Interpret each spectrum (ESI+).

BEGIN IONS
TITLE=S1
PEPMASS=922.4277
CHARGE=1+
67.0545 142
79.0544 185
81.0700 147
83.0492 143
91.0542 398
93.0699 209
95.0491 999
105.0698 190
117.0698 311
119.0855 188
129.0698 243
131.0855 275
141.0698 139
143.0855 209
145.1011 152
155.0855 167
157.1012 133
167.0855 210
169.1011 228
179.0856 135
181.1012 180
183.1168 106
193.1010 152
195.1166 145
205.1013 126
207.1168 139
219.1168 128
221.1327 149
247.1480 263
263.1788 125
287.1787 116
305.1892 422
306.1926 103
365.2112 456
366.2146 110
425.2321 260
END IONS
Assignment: By mass alone: 169.1011 C13H13+, 157.1012 C12H13+, 155.0855 C12H11+, 145.1011 C11H13+, 143.0855 C11H11+, 141.0698 C11H9+, 131.0855 C10H11+, 129.0698 C10H9+, 119.0855 C9H11+, 117.0698 C9H9+, 105.0698 C8H9+, 93.0699 C7H9+, 91.0542 C7H7+, 81.0700 C6H9+, 79.0544 C6H7+, 67.0545 C5H7+. No formula scored well. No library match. Observed at 3.7 min.

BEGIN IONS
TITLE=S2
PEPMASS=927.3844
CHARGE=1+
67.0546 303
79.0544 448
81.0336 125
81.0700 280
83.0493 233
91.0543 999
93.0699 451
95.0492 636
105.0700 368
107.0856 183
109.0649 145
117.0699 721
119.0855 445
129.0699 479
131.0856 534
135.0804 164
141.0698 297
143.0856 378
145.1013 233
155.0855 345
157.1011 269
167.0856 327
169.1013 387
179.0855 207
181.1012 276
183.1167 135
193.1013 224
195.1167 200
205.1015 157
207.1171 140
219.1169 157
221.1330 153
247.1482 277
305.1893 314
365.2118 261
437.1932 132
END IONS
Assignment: By mass alone: 169.1013 C13H13+, 157.1011 C12H13+, 155.0855 C12H11+, 145.1013 C11H13+, 143.0856 C11H11+, 141.0698 C11H9+, 131.0856 C10H11+, 129.0699 C10H9+, 119.0855 C9H11+, 117.0699 C9H9+, 107.0856 C8H11+, 105.0700 C8H9+, 93.0699 C7H9+, 91.0543 C7H7+, 81.0700 C6H9+, 79.0544 C6H7+, 67.0546 C5H7+. No formula scored well. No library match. Observed at 3.7 min.

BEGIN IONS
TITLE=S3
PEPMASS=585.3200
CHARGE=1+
55.0547 222 C4H7+
57.0703 164 C4H9+
59.0496 128 C3H7O+
67.0546 152 C5H7+
69.0702 390 C5H9+
71.0494 107 C4H7O+
71.0859 112 C5H11+
79.0545 105 C6H7+
81.0701 214 C6H9+
83.0857 372 C6H11+
85.0648 113 C5H9O+
87.0440 116 C4H7O2+
89.0598 999 C4H9O2+
93.0699 143 C7H9+
95.0856 258 C7H11+
97.1012 619 C7H13+
99.0441 114 C5H7O2+
107.0855 257 C8H11+
109.0648 118 C7H9O+
109.1011 235 C8H13+
111.1169 296 C8H15+
119.0856 105 C9H11+
123.0805 134 C8H11O+
123.1168 128 C9H15+
125.0961 532 C8H13O+
125.1324 117 C9H17+
133.0859 681 C6H13O3+
143.1067 115 C8H15O2+
153.0910 268 C9H13O2+
177.1126 227
189.1121 278 C9H17O4+
197.1898 139 C13H25O+
227.1279 410
245.1374 110 C12H21O5+
371.2274 239
397.2227 166 C21H33O7+
END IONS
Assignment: Ion formula probably C26H45N6O9+. The call may need more than this one scan. Estimated probability 0.53. Observed at 3.7 min.

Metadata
Organism or sample type: Homo sapiens
MS platform: Q Exactive
Study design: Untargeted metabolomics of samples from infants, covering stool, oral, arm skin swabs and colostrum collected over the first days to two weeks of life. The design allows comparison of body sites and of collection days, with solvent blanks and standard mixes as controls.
This injection: extract: ethanol-water (9:1); method: C18 reverse phase, positive ESI, Q Exactive; material: arm skin swab; time: day 7
